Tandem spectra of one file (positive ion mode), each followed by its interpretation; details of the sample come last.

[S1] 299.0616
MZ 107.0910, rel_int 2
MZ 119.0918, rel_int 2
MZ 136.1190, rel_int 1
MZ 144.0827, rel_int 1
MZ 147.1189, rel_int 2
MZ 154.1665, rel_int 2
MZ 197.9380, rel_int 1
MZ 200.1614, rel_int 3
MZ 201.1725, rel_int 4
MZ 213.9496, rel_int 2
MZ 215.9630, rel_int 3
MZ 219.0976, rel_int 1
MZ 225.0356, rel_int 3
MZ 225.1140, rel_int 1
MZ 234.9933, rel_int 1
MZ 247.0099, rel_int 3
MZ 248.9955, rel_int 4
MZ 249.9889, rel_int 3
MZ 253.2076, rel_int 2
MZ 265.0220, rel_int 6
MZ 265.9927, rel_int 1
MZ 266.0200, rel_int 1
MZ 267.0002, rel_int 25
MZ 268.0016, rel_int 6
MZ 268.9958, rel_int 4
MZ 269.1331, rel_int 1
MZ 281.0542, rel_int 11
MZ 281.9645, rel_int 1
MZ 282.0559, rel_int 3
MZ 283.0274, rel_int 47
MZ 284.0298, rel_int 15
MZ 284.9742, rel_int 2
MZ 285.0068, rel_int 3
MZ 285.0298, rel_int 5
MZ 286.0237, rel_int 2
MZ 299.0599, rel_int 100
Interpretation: Best ion formula, uncertain: C13H15O6S+. May be an in-source fragment. Retention 279 s.

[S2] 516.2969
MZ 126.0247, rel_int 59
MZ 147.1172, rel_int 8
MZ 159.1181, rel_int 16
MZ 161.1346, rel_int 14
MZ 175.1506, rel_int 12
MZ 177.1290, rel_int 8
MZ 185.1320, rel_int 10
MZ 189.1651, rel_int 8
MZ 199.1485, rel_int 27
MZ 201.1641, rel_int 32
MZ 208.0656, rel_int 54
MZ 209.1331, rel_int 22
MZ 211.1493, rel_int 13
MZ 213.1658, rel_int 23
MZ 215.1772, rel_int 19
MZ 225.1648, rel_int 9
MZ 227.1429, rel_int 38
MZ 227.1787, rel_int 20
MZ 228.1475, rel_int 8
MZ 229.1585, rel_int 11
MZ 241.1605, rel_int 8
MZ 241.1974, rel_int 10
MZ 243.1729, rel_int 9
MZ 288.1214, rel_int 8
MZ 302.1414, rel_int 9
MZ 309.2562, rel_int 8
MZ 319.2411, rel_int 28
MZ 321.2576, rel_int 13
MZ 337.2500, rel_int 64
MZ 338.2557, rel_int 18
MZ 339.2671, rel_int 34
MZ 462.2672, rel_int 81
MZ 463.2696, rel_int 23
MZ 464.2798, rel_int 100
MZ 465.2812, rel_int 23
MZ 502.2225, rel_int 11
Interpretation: Ion formula C26H46NO7S+; adduct and structure open. (p = 0.98). Retention 282 s.
Annotated peaks: 462.2672 C26H40NO4S+ (loss of 3 H2O); 339.2671 C24H35O+; 337.2500 C24H33O+; 321.2576 C24H33+; 319.2411 C24H31+; 309.2562 C23H33+; 302.1414 C14H24NO4S+; 243.1729 C17H23O+; 229.1585 C16H21O+; 227.1787 C17H23+; 227.1429 C16H19O+; 225.1648 C17H21+; 211.1493 C16H19+; 209.1331 C16H17+; 208.0656 C7H14NO4S+; 201.1641 C15H21+; 199.1485 C15H19+; 189.1651 C14H21+; 185.1320 C14H17+; 177.1290 C12H17O+; 159.1181 C12H15+; 147.1172 C11H15+

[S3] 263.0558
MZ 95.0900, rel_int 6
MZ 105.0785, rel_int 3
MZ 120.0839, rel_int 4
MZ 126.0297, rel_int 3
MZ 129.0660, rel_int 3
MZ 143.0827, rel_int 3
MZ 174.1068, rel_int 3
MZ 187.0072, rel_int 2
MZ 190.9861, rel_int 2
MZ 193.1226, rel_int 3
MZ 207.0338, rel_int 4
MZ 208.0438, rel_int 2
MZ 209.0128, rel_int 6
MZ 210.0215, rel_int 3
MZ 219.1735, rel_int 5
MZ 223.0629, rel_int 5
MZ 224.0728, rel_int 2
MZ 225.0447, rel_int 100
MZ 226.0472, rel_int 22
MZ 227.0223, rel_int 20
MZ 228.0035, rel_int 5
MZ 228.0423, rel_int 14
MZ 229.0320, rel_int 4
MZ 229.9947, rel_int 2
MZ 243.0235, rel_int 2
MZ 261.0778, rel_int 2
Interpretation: Likely siloxane background ion. (p = 0.95). Retention 282 s.

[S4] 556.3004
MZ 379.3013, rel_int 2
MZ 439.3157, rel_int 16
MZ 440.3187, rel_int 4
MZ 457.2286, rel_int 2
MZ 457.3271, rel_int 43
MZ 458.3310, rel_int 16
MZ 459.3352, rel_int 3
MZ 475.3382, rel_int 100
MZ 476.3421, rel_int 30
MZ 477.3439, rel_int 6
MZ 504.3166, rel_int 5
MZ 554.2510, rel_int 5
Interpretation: Best ion formula, uncertain: C27H48NaO8S+. The selected precursor is its M+1 isotope peak. (p = 0.89). Retention 291 s.

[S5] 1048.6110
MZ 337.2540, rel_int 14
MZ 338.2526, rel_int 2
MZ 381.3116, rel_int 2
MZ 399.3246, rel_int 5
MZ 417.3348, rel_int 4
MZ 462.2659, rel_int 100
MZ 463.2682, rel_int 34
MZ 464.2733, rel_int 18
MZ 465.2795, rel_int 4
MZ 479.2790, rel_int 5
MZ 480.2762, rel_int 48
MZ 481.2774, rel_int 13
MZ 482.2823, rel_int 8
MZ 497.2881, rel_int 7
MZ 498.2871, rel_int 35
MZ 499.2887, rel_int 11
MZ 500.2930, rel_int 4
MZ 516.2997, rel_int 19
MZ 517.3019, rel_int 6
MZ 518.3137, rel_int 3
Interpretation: Likely Taurocholic acid, CC(CCC(=O)NCCS(=O)(=O)O)C1CCC2C3C(O)CC4CC(O)CCC4(C)C3CC(O)C12C or a close isomer (C26H45NO7S, [2M+NH4]+). Class: Steroids and steroid derivatives. Another ion of the same compound would help confirm this. (p = 0.82). Retention 292 s.

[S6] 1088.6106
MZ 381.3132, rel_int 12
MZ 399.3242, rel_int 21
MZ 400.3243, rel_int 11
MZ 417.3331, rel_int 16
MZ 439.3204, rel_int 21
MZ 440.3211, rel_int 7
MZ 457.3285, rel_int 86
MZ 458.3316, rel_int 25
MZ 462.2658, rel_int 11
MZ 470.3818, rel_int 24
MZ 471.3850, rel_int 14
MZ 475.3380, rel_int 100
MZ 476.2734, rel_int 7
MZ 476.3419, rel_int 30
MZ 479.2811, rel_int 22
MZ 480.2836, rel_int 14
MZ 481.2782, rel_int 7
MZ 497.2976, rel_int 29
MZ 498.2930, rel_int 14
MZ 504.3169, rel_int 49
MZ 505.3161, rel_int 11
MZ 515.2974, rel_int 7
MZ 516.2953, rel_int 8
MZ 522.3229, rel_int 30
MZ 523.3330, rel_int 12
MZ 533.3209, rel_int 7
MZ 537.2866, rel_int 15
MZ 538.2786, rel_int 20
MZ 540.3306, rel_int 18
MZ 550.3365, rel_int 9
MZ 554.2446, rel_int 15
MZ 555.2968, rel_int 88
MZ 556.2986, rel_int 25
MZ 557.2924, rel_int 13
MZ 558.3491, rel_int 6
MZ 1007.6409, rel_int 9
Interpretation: Ion formula C54H96NaO16S2+; adduct and structure open. The selected precursor is its M+1 isotope peak. (p = 0.90). Retention 292 s.

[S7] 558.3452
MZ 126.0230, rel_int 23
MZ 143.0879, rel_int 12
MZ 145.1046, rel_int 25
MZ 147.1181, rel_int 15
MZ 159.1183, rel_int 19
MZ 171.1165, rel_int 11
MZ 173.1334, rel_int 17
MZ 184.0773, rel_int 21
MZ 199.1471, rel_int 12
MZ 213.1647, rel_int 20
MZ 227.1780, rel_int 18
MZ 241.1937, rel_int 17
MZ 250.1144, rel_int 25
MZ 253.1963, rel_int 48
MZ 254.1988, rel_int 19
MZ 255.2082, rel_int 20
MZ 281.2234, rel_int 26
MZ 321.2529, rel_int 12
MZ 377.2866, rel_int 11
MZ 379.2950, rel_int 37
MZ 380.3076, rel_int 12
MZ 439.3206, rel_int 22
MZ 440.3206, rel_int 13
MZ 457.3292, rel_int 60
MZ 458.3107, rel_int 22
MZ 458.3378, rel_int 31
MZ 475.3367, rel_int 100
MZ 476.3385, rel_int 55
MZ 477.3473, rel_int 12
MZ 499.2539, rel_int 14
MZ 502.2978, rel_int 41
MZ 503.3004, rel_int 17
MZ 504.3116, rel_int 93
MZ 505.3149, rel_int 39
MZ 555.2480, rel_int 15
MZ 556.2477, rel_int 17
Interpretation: Tentatively CC(CCCC(C)C1CCC2C3C(O)CC4CC(O)CCC4(C)C3CC(O)C12C)C(=O)NCCS(=O)(=O)O or a related isomer (C29H51NO7S, [M+H]+). (p = 0.50). Retention 295 s.
Annotated peaks: 504.3116 C29H46NO4S+ (loss of 3 H2O); 457.3292 C29H45O4+; 439.3206 C26H47O3S+; 253.1963 C19H25+; 250.1144 C10H20NO4S+; 241.1937 C18H25+; 227.1780 C17H23+; 213.1647 C16H21+; 199.1471 C15H19+; 184.0773 C12H10NO+; 173.1334 C13H17+; 171.1165 C13H15+; 159.1183 C12H15+; 147.1181 C11H15+; 145.1046 C8H17S+; 126.0230 C2H8NO3S+
Ranked candidates for C29H51NO7S [M+H]+: CC(CCCC(C)C1CCC2C3C(O)CC4CC(O)CCC4(C)C3CC(O)C12C)C(=O)NCCS(=O)(=O)O: 0.39; not listed: 0.61

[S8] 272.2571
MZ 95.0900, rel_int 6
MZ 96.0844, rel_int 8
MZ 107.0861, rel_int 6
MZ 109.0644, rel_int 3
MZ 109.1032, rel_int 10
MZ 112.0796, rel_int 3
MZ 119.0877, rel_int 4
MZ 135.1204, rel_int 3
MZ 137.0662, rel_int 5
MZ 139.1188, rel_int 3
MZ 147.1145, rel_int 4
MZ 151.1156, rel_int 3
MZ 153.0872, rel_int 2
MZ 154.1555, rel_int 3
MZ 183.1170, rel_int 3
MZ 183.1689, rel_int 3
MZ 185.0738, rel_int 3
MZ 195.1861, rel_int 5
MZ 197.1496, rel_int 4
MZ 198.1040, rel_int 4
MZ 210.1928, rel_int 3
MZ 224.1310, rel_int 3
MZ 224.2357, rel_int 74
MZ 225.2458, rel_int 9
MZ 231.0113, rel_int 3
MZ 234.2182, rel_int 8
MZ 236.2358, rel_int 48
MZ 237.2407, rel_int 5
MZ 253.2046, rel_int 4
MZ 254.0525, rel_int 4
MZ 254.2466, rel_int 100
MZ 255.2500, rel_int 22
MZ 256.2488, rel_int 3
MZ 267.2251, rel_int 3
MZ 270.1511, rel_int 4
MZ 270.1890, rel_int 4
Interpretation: Likely formula C16H33NO2 ([M+H]+, ion C16H34NO2+). (p = 0.72). Retention 296 s.
Annotated peaks: 254.2466 C16H32NO+ (loss of H2O); 236.2358 C16H30N+ (loss of 2 H2O); 224.2357 C15H30N+ (loss of CH4O2); 109.1032 C8H13+; 107.0861 C8H11+

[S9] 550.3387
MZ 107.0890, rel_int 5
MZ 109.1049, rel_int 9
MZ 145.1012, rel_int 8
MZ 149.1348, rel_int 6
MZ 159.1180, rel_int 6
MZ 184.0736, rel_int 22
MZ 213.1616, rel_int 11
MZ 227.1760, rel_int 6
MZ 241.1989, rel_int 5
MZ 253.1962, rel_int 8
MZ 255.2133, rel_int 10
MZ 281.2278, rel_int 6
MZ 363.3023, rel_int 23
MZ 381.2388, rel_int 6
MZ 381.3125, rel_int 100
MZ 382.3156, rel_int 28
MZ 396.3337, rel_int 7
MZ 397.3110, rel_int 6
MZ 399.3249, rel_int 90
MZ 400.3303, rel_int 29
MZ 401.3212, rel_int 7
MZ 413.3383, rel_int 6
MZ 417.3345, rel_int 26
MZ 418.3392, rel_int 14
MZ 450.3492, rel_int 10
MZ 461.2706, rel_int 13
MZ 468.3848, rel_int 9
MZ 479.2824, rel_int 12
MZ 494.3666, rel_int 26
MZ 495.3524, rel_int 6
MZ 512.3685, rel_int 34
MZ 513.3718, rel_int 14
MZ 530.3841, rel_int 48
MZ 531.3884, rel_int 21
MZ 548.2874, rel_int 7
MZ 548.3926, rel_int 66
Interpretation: Best ion formula, uncertain: C27H52NO8S+. A better scan would help confirm this. Retention 297 s.

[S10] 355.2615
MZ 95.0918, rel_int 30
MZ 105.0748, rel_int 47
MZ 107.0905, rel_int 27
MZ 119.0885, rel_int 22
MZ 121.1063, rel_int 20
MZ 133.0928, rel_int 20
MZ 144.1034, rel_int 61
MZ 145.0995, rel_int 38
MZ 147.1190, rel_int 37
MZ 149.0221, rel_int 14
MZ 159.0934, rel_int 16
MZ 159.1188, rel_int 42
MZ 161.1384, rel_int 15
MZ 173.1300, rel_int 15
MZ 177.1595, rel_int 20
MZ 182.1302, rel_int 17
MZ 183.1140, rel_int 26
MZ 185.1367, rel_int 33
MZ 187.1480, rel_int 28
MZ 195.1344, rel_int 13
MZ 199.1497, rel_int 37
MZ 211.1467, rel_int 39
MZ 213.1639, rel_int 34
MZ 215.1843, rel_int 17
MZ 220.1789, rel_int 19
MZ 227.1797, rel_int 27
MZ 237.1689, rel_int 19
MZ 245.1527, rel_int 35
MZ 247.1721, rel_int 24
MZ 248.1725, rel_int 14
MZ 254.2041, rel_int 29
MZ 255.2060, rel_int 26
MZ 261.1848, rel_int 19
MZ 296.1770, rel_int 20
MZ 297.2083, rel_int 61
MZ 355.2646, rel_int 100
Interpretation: Best ion formula, uncertain: C24H35O2+. Some main peaks are unassigned, so the spectrum may be mixed. Retention 300 s.

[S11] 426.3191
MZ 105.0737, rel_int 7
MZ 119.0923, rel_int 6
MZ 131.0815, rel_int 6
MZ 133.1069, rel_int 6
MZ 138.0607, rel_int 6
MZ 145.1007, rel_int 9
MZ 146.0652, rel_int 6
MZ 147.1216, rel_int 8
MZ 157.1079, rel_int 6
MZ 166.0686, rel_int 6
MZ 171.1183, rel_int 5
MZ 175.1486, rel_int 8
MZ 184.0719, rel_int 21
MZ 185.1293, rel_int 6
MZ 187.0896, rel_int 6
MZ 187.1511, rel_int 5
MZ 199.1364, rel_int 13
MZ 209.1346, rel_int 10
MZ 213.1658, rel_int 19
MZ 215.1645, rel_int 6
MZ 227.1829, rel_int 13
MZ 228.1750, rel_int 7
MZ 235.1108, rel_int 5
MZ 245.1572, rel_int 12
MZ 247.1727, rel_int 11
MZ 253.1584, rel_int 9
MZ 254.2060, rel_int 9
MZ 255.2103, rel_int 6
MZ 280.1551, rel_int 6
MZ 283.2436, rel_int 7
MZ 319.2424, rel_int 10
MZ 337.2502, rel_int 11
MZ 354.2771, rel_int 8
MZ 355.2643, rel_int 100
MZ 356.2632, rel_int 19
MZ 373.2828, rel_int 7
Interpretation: Likely cholic acid, CC(CCC(=O)O)C1CCC2C3C(O)CC4CC(O)CCC4(C)C3CC(O)C12C or a close isomer (C24H40O5, [M+NH4]+). (p = 0.81). Retention 300 s.
Annotated peaks: 356.2632 C23H34NO2+ (loss of CH10O3); 355.2643 C24H35O2+ (loss of H9NO3); 337.2502 C24H33O+ (loss of H11NO4); 283.2436 C21H31+; 228.1750 C16H22N+; 227.1829 C17H23+; 215.1645 C12H23O3+; 213.1658 C16H21+; 209.1346 C16H17+; 187.1511 C14H19+; 175.1486 C13H19+; 171.1183 C13H15+; 145.1007 C11H13+
Ranked candidates for C24H40O5 [M+NH4]+: cholic acid, CC(CCC(=O)O)C1CCC2C3C(O)CC4CC(O)CCC4(C)C3CC(O)C12C: 0.28; 1beta,3alpha,7alpha-Trihydroxy-5beta-cholan-24-oic Acid, CC(CCC(=O)O)C1CCC2C3C(O)CC4CC(O)CC(O)C4(C)C3CCC12C: 0.06; avicholic acid, CC(CCC(=O)O)C1C(O)CC2C3C(O)CC4CC(O)CCC4(C)C3CCC21C: 0.05; not listed: 0.61

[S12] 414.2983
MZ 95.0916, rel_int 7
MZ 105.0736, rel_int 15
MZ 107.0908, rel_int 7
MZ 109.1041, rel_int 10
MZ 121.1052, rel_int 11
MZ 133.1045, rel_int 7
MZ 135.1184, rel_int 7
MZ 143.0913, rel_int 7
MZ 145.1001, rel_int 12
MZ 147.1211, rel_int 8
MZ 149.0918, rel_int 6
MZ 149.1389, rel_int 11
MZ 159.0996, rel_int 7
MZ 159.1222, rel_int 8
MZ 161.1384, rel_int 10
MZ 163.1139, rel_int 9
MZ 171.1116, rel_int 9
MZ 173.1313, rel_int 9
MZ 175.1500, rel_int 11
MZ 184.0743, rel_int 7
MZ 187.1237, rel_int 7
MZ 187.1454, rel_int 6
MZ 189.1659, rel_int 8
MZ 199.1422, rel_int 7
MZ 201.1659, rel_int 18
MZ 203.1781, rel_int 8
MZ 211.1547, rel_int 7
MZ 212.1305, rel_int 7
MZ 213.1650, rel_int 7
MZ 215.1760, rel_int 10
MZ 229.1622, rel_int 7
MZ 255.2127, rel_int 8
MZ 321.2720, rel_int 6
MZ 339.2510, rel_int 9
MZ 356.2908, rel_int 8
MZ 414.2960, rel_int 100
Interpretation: Small ions: 149.1389 C5H17N4O+, 135.1184 C10H15+. No formula scored well. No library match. Retention 303 s.

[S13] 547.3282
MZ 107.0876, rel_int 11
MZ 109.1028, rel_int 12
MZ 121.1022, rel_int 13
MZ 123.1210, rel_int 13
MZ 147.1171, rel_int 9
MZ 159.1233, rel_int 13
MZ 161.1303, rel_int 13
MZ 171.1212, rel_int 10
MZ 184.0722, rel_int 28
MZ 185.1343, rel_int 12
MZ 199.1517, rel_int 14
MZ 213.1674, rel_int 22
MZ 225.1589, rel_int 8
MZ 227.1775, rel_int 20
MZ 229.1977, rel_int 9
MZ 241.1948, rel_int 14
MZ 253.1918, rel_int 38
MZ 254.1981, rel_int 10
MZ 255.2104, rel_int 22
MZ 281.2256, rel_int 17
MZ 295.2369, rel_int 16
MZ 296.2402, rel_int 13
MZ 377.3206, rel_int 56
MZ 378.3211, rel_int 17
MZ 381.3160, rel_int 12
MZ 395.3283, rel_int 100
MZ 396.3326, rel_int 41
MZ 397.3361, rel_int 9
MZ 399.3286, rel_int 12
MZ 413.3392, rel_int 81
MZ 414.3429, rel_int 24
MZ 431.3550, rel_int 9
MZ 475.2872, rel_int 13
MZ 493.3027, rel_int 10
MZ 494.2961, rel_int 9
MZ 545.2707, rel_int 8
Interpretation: Likely formula C28H50O8S ([M+H]+, ion C28H51O8S+). Some main peaks are unassigned, so the spectrum may be mixed. Retention 312 s.

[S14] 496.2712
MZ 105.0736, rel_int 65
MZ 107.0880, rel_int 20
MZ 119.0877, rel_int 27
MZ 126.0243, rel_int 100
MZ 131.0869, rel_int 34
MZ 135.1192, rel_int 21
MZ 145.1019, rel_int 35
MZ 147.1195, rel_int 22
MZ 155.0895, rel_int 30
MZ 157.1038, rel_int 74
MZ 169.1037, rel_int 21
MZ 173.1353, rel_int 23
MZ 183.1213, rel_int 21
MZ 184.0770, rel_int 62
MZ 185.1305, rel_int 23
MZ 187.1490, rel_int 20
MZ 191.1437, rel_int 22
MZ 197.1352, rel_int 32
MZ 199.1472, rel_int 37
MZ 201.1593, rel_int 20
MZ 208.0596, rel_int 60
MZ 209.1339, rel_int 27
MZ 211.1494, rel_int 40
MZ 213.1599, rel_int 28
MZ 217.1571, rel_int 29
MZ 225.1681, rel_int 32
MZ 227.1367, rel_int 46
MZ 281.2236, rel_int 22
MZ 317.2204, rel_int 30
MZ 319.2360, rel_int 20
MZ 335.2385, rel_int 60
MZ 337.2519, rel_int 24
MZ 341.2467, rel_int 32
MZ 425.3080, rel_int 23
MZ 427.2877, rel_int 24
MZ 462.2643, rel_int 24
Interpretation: Small ions: 135.1192 C10H15+. Formula candidates: C26H42NO6S+, score 0.48. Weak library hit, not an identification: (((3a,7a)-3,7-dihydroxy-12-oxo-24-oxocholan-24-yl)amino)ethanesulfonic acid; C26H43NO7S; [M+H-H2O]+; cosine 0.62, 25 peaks. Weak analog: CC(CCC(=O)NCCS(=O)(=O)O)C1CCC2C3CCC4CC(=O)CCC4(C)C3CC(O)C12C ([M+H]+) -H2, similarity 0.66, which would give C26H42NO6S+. Retention 313 s.

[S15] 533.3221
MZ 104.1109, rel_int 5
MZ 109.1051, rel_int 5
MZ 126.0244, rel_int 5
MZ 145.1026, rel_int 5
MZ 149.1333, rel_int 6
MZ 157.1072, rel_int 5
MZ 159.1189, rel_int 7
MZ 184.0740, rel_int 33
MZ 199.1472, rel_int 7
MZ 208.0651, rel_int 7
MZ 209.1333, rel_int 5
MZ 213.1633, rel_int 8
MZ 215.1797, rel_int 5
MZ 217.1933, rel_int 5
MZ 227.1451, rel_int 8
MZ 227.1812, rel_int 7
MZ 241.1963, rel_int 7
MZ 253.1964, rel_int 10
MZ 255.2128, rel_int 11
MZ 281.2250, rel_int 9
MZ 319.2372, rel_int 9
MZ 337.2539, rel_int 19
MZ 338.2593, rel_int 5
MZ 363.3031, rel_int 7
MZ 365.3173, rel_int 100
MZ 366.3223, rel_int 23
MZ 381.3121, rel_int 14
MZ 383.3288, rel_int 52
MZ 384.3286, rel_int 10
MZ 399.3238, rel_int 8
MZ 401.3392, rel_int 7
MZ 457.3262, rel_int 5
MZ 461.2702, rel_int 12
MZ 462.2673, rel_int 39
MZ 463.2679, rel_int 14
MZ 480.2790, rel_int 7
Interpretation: Formula candidates: C26H49N2O7S+, score 0.09. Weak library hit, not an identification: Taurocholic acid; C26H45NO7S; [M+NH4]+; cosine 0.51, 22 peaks. Retention 319 s.

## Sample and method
Source given for the study: animalia
MS platform: maXis
Preparation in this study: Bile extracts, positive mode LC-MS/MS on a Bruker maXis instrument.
Sample: material: bile; method: positive mode LC-MS/MS, maXis
Project: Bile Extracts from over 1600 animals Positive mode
